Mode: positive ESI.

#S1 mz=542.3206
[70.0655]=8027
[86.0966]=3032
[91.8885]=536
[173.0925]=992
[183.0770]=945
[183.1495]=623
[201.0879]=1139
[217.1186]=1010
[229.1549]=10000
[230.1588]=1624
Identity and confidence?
Likely formula C25H43N5O8 ([M+H]+, ion C25H44N5O8+). Observed at 2.8 min.
Fragment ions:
70.0655 C4H8N+
86.0966 C5H12N+
173.0925 C7H13N2O3+
183.0770 C8H11N2O3+
183.1495 C10H19N2O+
201.0879 C8H13N2O4+
217.1186 C9H17N2O4+
229.1549 C11H21N2O3+

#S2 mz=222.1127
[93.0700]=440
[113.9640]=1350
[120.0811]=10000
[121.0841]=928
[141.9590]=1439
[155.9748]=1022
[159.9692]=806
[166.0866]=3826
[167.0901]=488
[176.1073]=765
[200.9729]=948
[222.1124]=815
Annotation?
[M+H]+ of C12H15NO3; best candidate, uncertain: 3-phenyl-2-(propanoylamino)propanoic acid, CCC(=O)NC(Cc1ccccc1)C(=O)O. Likely class: Carboxylic acids and derivatives. Observed at 3.0 min.
Fragment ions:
93.0700 C7H9+ loss of C5H7NO3
120.0811 C8H10N+ loss of C4H6O3
166.0866 C9H12NO2+ loss of C3H4O
176.1073 C11H14NO+ loss of CH2O2
222.1124 C12H16NO3+ precursor
Possible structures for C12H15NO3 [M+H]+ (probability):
3-phenyl-2-(propanoylamino)propanoic acid, CCC(=O)NC(Cc1ccccc1)C(=O)O 67%
other 33%

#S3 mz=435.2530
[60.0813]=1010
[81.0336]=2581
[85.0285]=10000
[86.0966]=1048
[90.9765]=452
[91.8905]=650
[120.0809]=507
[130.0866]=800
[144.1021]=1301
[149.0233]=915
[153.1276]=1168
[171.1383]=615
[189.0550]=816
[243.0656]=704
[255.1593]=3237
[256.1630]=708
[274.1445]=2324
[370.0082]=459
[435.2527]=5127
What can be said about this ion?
Fragments with one fitting formula: 171.1383 C10H19O2+, 153.1276 C10H17O+, 144.1021 C7H14NO2+, 130.0866 C6H12NO2+, 120.0809 C8H10N+, 86.0966 C5H12N+, 85.0285 C4H5O2+, 81.0336 C5H5O+, 60.0813 C3H10N+. Commonly read as 85.0285 (the acylcarnitine marker), though other structures fit. No confident formula. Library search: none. Observed at 3.0 min.

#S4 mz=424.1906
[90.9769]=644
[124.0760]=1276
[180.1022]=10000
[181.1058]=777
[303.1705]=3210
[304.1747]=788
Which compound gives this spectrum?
Ion formula probably C20H30N3O5S+. This ion alone may not settle the call. Observed at 3.0 min.
Fragment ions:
124.0760 C7H10NO+
180.1022 C10H14NO2+
303.1705 C17H23N2O3+ loss of C3H7NO2S

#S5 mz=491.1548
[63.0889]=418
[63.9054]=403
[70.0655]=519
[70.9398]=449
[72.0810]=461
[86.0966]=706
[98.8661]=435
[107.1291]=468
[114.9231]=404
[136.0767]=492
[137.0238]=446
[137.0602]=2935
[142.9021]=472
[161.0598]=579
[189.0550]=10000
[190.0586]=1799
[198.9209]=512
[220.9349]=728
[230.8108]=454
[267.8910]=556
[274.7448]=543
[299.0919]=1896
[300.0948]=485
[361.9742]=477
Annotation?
Fragments with one fitting formula: 137.0602 C8H9O2+, 86.0966 C5H12N+, 70.0655 C4H8N+. No confident formula. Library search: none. Observed at 3.0 min.

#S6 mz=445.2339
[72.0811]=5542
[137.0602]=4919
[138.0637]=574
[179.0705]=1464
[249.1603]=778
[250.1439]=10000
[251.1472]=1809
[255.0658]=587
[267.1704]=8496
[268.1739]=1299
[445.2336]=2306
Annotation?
[M+H]+ of C24H32N2O6; best candidate, uncertain: JBIR-94, COc1cc(CCC(=O)NCCCCNC(=O)CCc2ccc(O)c(OC)c2)ccc1O. Observed at 3.1 min.
Fragment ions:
72.0811 C4H10N+
137.0602 C8H9O2+
179.0705 C10H11O3+
249.1603 C14H21N2O2+ loss of C10H12O4
250.1439 C14H20NO3+ loss of C10H13NO3
255.0658 C15H11O4+ loss of C9H22N2O2
267.1704 C14H23N2O3+ loss of C10H10O3
445.2336 C24H33N2O6+ precursor
Possible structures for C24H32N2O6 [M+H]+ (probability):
JBIR-94, COc1cc(CCC(=O)NCCCCNC(=O)CCc2ccc(O)c(OC)c2)ccc1O 70%
other 30%

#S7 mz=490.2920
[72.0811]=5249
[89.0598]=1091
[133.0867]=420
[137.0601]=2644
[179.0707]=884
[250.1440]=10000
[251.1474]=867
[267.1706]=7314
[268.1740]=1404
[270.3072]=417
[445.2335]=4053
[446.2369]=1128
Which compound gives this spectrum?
Ion formula probably C26H40N3O6+. Observed at 3.1 min.
Fragment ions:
72.0811 C4H10N+
137.0601 C8H9O2+
179.0707 C10H11O3+
250.1440 C14H20NO3+
267.1706 C14H23N2O3+
445.2335 C24H33N2O6+ loss of C2H7N

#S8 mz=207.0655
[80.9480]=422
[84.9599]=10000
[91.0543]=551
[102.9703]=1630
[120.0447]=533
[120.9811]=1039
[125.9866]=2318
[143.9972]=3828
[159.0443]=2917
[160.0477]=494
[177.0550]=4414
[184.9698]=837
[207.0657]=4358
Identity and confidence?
Probably not a sample metabolite as such: calcium adduct ion, CaC5H15N2O4+. Observed at 3.2 min.

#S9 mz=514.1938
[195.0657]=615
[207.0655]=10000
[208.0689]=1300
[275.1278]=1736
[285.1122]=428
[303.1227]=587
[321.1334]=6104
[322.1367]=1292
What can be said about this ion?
[M+NH4]+ of C23H28O12; probably mycophenolic acid acyl glucuronide, COc1c(C)c2c(c(O)c1CC=C(C)CCC(=O)OC1OC(C(=O)O)C(O)C(O)C1O)C(=O)OC2 or a near isomer. Likely class: Organooxygen compounds. Observed at 3.2 min.
Fragment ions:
195.0657 C10H11O4+
207.0655 C11H11O4+
275.1278 C16H19O4+
285.1122 C17H17O4+
303.1227 C17H19O5+
321.1334 C17H21O6+ loss of C6H11NO6
Possible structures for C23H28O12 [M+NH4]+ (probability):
mycophenolic acid acyl glucuronide, COc1c(C)c2c(c(O)c1CC=C(C)CCC(=O)OC1OC(C(=O)O)C(O)C(O)C1O)C(=O)OC2 70%
mycophenolic acid glucuronide, COc1c(C)c2c(c(OC3OC(C(=O)O)C(O)C(O)C3O)c1CC=C(C)CCC(=O)O)C(=O)OC2 14%
other 16%

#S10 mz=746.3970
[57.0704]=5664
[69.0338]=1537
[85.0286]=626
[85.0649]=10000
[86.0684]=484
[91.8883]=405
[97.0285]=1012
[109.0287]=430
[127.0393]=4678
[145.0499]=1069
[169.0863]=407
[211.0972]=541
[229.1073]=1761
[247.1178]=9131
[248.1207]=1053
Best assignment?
[M+NH4]+ of C36H56O15; a weak lead is C=C1C2CCC3C4(C)CC(OC5OC(CO)C(OC6OC(CO)C(O)C(O)C6O)C(O)C5OC(=O)CC(C)C)CC(C(=O)O)C4CCC3(C2)C1O or something close to it. Likely class: Prenol lipids. Observed at 3.4 min.
Fragment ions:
57.0704 C4H9+
69.0338 C4H5O+
85.0286 C4H5O2+
85.0649 C5H9O+
97.0285 C5H5O2+
109.0287 C6H5O2+
127.0393 C6H7O3+
145.0499 C6H9O4+
169.0863 C9H13O3+
211.0972 C11H15O4+
229.1073 C11H17O5+
247.1178 C11H19O6+
Possible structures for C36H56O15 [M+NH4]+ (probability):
C=C1C2CCC3C4(C)CC(OC5OC(CO)C(O)C(OC6OC(CO)C(O)C(O)C6O)C5OC(=O)CC(C)C)CC(C(=O)O)C4CCC3(C2)C1O 17%
C=C1C2CCC3C4(C)CC(OC5OC(CO)C(OC6OC(CO)C(O)C(O)C6O)C(O)C5OC(=O)CC(C)C)CC(C(=O)O)C4CCC3(C2)C1O 10%
other 73%

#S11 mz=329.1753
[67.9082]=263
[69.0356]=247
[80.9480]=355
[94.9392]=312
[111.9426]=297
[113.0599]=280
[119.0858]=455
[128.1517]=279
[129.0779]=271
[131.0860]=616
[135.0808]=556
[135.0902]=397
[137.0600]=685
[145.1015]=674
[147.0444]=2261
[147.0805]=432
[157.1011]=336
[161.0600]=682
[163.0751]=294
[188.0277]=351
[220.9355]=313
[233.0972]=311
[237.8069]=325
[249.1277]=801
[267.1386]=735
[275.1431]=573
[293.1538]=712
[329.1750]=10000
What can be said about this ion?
Likely formula C20H24O4 ([M+H]+, ion C20H25O4+). Observed at 3.6 min.
Fragment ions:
113.0599 C6H9O2+
119.0858 C9H11+
131.0860 C10H11+ loss of C10H14O4
135.0808 C9H11O+ loss of C11H14O3
137.0600 C8H9O2+ loss of C12H16O2
145.1015 C11H13+ loss of C9H12O4
147.0444 C9H7O2+ loss of C11H18O2
147.0805 C10H11O+ loss of C10H14O3
157.1011 C12H13+ loss of C8H12O4
161.0600 C10H9O2+ loss of C10H16O2
163.0751 C10H11O2+ loss of C10H14O2
233.0972 C17H13O+ loss of C3H12O3
249.1277 C18H17O+ loss of C2H8O3
267.1386 C18H19O2+ loss of C2H6O2
275.1431 C20H19O+ loss of 3 H2O
293.1538 C20H21O2+ loss of 2 H2O
329.1750 C20H25O4+ precursor

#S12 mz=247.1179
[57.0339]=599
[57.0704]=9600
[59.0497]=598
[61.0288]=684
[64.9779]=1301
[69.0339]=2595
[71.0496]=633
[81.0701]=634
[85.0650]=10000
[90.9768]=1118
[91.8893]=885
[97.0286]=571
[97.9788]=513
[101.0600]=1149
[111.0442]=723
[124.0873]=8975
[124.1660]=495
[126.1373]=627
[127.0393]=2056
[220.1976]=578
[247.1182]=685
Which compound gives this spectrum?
Precursor loses C6H10O4 to 101.0600, C6H10O5 to 85.0650. Fragments with one fitting formula: 127.0393 C6H7O3+, 124.0873 C6H10N3+, 111.0442 C6H7O2+, 101.0600 C5H9O2+, 97.0286 C5H5O2+, 85.0650 C5H9O+, 81.0701 C6H9+, 71.0496 C4H7O+, 69.0339 C4H5O+, 61.0288 C2H5O2+, 59.0497 C3H7O+, 57.0704 C4H9+, 57.0339 C3H5O+. No confident formula. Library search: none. Observed at 3.6 min.

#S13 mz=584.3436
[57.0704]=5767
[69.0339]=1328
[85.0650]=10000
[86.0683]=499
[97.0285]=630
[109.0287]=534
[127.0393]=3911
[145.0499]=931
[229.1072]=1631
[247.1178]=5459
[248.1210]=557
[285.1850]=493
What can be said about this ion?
[M+NH4]+ of C30H46O10; a weak lead is C=C1C2CCC3C4(C)CC(OC5OC(CO)C(O)C(O)C5OC(=O)CC(C)C)CC(C(=O)O)C4CCC3(C2)C1O or something close to it. Observed at 3.7 min.
Fragment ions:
57.0704 C4H9+
69.0339 C4H5O+
85.0650 C5H9O+
97.0285 C5H5O2+
109.0287 C6H5O2+
127.0393 C6H7O3+
145.0499 C6H9O4+
229.1072 C11H17O5+
247.1178 C11H19O6+
285.1850 C19H25O2+
Possible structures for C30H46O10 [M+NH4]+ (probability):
C=C1C2CCC3C4(C)CC(OC5OC(CO)C(O)C(O)C5OC(=O)CC(C)C)CC(C(=O)O)C4CCC3(C2)C1O 33%
C=C1C2CCC3C4(C)CC(OC5OC(COC(=O)CC(C)C)C(O)C(O)C5O)CC(C(=O)O)C4CCC3(C2)C1O 14%
other 53%

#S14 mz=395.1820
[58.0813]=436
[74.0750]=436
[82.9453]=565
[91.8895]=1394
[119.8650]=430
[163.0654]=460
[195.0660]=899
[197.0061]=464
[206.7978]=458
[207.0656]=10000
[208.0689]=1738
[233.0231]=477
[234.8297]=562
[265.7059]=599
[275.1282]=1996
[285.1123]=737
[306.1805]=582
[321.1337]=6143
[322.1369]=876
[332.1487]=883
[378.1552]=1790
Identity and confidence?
Ion formula C19H27N2O7+; adduct and structure open. Observed at 3.7 min.
Fragment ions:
195.0660 C10H11O4+
207.0656 C11H11O4+ loss of C8H16N2O3
275.1282 C16H19O4+ loss of C3H8N2O3
285.1123 C17H17O4+ loss of C2H10N2O3
321.1337 C17H21O6+ loss of C2H6N2O
332.1487 C18H22NO5+ loss of CH5NO2
378.1552 C19H24NO7+ loss of NH3
Possible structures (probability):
COc1c(C)c2c(c(O)c1CC=C(C)CCC(=O)NCC(=O)O)C(=O)OC2 as [M+NH4]+ 22%
COc1c(C)c2c(c(O)c1CC=C(C)CCC(=O)NCCN(O)O)C(=O)OC2 as [M+H]+ 16%
other 62%

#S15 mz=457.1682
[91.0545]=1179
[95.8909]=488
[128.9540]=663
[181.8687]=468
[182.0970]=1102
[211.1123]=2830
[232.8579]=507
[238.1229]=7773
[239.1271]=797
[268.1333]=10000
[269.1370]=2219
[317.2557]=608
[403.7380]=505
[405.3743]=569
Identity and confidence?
Fragments with one fitting formula: 91.0545 C7H7+. No confident formula. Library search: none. Observed at 3.8 min.

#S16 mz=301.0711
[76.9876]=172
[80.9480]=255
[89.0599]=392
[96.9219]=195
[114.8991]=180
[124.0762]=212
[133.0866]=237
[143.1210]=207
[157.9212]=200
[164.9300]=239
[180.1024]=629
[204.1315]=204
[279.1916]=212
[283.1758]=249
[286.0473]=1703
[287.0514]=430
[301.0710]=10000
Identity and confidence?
Ion formula C16H13O6+; adduct and structure open. Observed at 3.8 min.

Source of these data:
Species: Homo sapiens
Acquired on: Q Exactive
Preparation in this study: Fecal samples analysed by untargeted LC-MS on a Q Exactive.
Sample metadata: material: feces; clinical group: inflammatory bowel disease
Study: IBD Stool Samples Metabolomics
Repository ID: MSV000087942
